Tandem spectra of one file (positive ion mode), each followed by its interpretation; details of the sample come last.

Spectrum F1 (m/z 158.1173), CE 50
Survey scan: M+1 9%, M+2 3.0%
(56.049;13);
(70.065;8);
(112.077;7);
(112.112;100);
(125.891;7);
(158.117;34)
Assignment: Ion C8H16NO2+, likely [M+H]+ of C8H15NO2; structure open. Eluted at 14.4 min.
Assigned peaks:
  56.049 C3H6N+
  70.065 C4H8N+ (C4H8O2 lost)
  112.112 C7H14N+ (CH2O2 lost)
  158.117 precursor

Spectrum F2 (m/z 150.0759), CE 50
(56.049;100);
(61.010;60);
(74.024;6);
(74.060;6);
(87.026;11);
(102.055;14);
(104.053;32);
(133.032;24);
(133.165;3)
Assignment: Ion C5H12NO4+, likely [M+H]+ of C5H11NO4; structure open. Some main peaks are unassigned, so the spectrum may be mixed. The spectrum may be mixed. Eluted at 14.4 min.

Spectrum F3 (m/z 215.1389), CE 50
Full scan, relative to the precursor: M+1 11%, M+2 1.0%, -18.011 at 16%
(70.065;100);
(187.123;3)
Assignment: Ion C10H19N2O3+, likely [M+H]+ of C10H18N2O3; structure open. Class: Carboxylic acids and derivatives. Eluted at 14.4 min.
Chance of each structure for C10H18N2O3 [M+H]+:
  H-Pro-Val-OH, CC(C)C(NC(=O)C1CCCN1)C(=O)O, p=23%
  Valylproline, CC(C)C(N)C(=O)N1CCCC1C(=O)O, p=3%
  something else, p=74%
Assigned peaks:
  70.065 C4H8N+

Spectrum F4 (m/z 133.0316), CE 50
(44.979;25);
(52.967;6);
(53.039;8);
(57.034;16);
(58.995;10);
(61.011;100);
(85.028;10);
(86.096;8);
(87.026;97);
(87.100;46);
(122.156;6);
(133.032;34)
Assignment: Ion C5H9O2S+, likely [M+H]+ of C5H8O2S; structure open. The spectrum may be mixed. Eluted at 14.4 min.
Chance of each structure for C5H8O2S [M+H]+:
  3-methylsulfanyloxolan-2-one, CSC1CCOC1=O, p=19%
  something else, p=81%
Assigned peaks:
  44.979 CHS+ (C4H8O2 lost)
  53.039 C4H5+ (CH4O2S lost)
  57.034 C3H5O+ (C2H4OS lost)
  58.995 C2H3S+ (C3H6O2 lost)
  61.011 C2H5S+ (C3H4O2 lost)
  85.028 C4H5O2+ (CH4S lost)
  87.026 C4H7S+ (CH2O2 lost)
  133.032 precursor

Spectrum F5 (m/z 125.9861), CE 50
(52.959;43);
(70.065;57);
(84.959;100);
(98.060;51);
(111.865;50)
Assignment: Likely inorganic or metal-containing ion. The spectrum may be mixed. Eluted at 14.4 min.

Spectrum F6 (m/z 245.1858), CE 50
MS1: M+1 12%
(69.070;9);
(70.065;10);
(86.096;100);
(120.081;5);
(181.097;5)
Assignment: [M+H]+ of C12H24N2O3; a weak lead is H-Leu-Ile-OH, CCC(C)C(NC(=O)C(N)CC(C)C)C(=O)O or something close to it. Eluted at 14.4 min.
Assigned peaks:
  69.070 C5H9+
  70.065 C4H8N+
  86.096 C5H12N+
  120.081 C8H10N+

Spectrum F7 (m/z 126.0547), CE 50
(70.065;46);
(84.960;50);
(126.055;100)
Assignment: Ion formula probably C6H8NO2+. This scan alone may not settle the call. The spectrum may be mixed. Eluted at 14.4 min.

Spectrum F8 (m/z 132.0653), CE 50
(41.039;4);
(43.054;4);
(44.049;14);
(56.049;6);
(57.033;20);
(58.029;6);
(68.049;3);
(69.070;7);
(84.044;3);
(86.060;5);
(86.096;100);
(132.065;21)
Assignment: Composition C5H10NO3+; not identified further. Some main peaks are unassigned, so the spectrum may be mixed. The spectrum may be mixed. Eluted at 14.4 min.

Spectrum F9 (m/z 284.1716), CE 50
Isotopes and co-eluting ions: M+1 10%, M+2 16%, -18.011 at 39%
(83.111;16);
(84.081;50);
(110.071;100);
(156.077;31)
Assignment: Likely lysylhistidine, NCCCCC(N)C(=O)NC(Cc1cnc[nH]1)C(=O)O or a close isomer (C12H21N5O3, [M+H]+). Class: Carboxylic acids and derivatives. Eluted at 14.4 min.
Chance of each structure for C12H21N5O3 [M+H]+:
  lysylhistidine, NCCCCC(N)C(=O)NC(Cc1cnc[nH]1)C(=O)O, p=71%
  something else, p=29%
Assigned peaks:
  84.081 C5H10N+
  110.071 C5H8N3+
  156.077 C6H10N3O2+

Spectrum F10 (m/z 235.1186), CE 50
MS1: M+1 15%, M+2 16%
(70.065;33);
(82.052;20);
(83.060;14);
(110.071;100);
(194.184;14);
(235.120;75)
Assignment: [M+H]+ of C11H14N4O2; best candidate, uncertain: Cyclo(his-pro), O=C1C(Cc2cnc[nH]2)N=C(O)C2CCCN12. Eluted at 14.4 min.
Chance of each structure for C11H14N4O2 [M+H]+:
  Cyclo(his-pro), O=C1C(Cc2cnc[nH]2)N=C(O)C2CCCN12, p=65%
  something else, p=35%
Assigned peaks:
  70.065 C4H8N+
  83.060 C4H7N2+
  110.071 C5H8N3+
  235.120 precursor

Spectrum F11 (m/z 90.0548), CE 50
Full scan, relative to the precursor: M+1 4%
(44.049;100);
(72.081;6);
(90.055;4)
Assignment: [M+H]+ of C3H7NO2; best candidate, uncertain: Alanine, CC(N)C(=O)O. Class: Carboxylic acids and derivatives. Eluted at 14.4 min.
Chance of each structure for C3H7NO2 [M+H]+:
  Alanine, CC(N)C(=O)O, p=51%
  Sarcosine, CNCC(=O)O, p=13%
  something else, p=36%
Assigned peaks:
  44.049 C2H6N+ (CH2O2 lost)
  90.055 precursor

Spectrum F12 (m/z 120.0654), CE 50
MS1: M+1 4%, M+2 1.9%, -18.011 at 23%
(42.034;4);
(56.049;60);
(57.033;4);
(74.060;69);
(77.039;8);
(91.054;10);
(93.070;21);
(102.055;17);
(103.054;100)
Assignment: Composition C4H10NO3+; not identified further. Class: Carboxylic acids and derivatives. Eluted at 14.4 min.
Assigned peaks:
  56.049 C3H6N+ (CH2O2 + H2O lost)
  74.060 C3H8NO+ (CH2O2 lost)
  102.055 C4H8NO2+ (H2O lost)

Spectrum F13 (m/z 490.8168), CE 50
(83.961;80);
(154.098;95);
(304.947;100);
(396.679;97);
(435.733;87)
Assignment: Likely inorganic or metal-containing ion. Eluted at 14.3 min.

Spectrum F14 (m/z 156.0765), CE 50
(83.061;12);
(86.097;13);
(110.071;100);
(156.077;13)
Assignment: Likely histidine, NC(Cc1c[nH]cn1)C(=O)O (C6H9N3O2, [M+H]+). Class: Carboxylic acids and derivatives. Eluted at 14.4 min.
Chance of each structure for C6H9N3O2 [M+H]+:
  histidine, NC(Cc1c[nH]cn1)C(=O)O, p=72%
  [2-amino-2-(1H-imidazol-5-yl)ethyl] formate, NC(COC=O)c1cnc[nH]1, p=5%
  something else, p=23%
Assigned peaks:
  83.061 C4H7N2+ from *Cc1c[nH]cn1
  110.071 C5H8N3+ histidine immonium
  156.077 precursor

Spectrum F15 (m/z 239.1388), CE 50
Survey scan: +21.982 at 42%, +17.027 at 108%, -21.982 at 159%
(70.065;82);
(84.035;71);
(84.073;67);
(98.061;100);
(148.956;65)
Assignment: Ion formula probably C12H19N2O3+. Some main peaks are unassigned, so the spectrum may be mixed. Eluted at 14.4 min.

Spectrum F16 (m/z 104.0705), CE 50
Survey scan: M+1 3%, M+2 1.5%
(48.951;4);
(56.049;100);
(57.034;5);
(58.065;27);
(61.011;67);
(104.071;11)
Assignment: Ion C4H10NO2+, likely [M+H]+ of C4H9NO2; structure open. Eluted at 14.4 min.
Chance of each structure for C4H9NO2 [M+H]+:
  (3-aminooxetan-3-yl)methanol, NC1(CO)COC1, p=11%
  something else, p=89%
Assigned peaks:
  56.049 C3H6N+ (CH4O2 lost)
  57.034 C3H5O+ (CH5NO lost)
  58.065 C3H8N+ (CH2O2 lost)
  104.071 precursor

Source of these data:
MS platform: Thermo Orbitrap Exploris 240
Run type: blank
Run details: material: Bacterial cells
Dataset: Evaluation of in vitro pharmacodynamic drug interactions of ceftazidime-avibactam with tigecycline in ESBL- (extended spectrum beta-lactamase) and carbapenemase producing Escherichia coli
